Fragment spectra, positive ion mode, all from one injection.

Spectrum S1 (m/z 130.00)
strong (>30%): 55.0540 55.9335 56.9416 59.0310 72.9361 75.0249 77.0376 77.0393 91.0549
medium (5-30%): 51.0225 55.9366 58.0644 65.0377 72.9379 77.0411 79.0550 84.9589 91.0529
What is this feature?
No annotation. Eluted at 627 s.

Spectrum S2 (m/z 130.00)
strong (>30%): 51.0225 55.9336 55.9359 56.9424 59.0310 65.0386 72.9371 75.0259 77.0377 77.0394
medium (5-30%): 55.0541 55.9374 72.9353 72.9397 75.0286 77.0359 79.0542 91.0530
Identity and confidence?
No confident match or formula. Eluted at 628 s.

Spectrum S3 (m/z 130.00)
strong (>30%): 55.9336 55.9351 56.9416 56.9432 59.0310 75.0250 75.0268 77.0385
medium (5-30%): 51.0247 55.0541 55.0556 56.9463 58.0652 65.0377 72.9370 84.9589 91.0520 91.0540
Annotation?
Unassigned. Eluted at 629 s.

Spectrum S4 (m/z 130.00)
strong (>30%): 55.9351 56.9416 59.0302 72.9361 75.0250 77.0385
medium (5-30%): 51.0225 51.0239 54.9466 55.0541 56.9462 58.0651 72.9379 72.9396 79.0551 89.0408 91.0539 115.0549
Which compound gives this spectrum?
Not annotated. Eluted at 630 s.

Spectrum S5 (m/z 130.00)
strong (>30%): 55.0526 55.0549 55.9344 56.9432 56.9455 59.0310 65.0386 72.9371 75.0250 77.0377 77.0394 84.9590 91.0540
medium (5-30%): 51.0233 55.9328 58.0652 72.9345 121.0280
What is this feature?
No annotation. Eluted at 631 s.

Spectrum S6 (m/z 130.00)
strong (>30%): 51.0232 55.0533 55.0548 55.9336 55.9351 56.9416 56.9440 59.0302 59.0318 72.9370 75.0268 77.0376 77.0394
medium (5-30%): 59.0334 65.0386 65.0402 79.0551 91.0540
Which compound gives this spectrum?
Not annotated. Eluted at 631 s.

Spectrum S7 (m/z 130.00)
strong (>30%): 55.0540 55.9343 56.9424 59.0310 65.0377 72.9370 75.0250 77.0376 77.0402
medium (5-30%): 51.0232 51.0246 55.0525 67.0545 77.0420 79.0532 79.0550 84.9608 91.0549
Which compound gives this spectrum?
Unknown. Eluted at 632 s.

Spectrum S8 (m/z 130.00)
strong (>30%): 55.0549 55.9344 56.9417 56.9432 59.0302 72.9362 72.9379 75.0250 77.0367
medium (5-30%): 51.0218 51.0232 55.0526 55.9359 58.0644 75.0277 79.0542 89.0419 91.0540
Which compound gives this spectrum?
Unassigned. Eluted at 633 s.

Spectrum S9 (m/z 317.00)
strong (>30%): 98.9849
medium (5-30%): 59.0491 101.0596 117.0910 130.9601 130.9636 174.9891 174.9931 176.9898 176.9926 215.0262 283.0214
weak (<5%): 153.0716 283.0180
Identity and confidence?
Fragments with one fitting formula: 101.0596 C5H9O2+, 59.0491 C3H7O+. Eluted at 633 s.

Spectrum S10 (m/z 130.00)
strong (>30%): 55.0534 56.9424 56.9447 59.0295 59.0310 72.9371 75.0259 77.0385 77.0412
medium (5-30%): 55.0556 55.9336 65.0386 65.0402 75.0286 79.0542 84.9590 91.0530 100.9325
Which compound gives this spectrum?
Unassigned. Eluted at 633 s.

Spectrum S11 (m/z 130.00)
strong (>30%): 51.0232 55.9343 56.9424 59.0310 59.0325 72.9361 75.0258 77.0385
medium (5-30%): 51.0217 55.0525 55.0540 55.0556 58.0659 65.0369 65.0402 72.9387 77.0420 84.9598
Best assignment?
Unassigned. Eluted at 634 s.

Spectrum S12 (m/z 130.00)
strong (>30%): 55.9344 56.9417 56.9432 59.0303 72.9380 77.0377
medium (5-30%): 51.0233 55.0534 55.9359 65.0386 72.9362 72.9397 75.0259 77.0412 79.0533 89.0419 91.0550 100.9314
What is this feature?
No confident match or formula. Eluted at 634 s.

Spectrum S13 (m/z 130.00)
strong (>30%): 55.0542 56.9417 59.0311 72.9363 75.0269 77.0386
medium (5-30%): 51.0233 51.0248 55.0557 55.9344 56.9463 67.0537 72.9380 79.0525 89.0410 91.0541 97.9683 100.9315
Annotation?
Not annotated. Eluted at 635 s.

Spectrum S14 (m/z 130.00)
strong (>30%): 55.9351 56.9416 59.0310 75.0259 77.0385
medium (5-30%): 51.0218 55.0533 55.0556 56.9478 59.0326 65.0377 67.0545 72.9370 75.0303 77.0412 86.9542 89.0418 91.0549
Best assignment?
No annotation. Eluted at 635 s.

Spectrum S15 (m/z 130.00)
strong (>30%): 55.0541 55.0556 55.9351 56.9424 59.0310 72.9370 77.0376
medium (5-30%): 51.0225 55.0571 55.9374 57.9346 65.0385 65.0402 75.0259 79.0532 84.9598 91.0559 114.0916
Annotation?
Not annotated. Eluted at 636 s.

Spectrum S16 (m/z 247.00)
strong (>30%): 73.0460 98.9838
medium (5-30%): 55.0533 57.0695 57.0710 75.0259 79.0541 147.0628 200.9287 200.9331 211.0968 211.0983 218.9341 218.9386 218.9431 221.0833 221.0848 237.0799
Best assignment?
Fragments with one fitting formula: 79.0541 C6H7+. Eluted at 636 s.

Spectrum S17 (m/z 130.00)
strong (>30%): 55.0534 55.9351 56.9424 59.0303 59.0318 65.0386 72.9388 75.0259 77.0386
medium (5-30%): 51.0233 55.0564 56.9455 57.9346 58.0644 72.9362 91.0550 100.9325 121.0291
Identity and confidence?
No confident match or formula. Eluted at 637 s.

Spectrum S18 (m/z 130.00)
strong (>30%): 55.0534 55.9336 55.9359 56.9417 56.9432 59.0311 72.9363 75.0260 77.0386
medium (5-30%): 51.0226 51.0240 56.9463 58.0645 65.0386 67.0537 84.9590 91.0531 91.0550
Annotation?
Unknown. Eluted at 637 s.

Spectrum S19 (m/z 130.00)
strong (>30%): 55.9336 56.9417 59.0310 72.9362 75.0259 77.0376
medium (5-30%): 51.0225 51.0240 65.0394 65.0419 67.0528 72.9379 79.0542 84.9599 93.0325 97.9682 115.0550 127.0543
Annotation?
No confident match or formula. Eluted at 638 s.

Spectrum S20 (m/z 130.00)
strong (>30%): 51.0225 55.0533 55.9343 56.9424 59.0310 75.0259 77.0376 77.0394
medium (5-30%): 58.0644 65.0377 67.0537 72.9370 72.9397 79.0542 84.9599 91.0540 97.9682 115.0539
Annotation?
Unassigned. Eluted at 638 s.

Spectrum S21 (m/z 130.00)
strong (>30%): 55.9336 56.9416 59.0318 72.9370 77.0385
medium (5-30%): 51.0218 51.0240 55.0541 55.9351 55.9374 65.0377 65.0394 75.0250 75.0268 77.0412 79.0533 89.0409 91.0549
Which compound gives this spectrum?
No confident match or formula. Eluted at 640 s.

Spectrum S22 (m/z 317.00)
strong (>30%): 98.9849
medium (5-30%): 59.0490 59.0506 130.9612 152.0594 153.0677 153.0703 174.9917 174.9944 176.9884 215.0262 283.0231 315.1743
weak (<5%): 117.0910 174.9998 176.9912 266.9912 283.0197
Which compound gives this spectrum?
Fragments with one fitting formula: 59.0490 C3H7O+. Eluted at 640 s.

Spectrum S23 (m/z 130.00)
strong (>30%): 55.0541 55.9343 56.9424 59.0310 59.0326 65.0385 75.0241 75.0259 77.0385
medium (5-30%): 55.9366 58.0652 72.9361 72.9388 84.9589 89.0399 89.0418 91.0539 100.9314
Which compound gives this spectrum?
Unassigned. Eluted at 641 s.

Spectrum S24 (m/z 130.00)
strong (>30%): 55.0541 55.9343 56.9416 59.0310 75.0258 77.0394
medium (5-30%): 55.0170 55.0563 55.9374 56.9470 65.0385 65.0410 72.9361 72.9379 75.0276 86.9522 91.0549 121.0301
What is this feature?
Not annotated. Eluted at 641 s.

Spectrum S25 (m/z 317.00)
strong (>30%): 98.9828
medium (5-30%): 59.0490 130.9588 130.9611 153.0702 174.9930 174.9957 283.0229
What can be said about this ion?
Fragments with one fitting formula: 59.0490 C3H7O+. Eluted at 641 s.

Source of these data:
Method: in-house method, reversed-phase LC-HRMS
Run type: blank
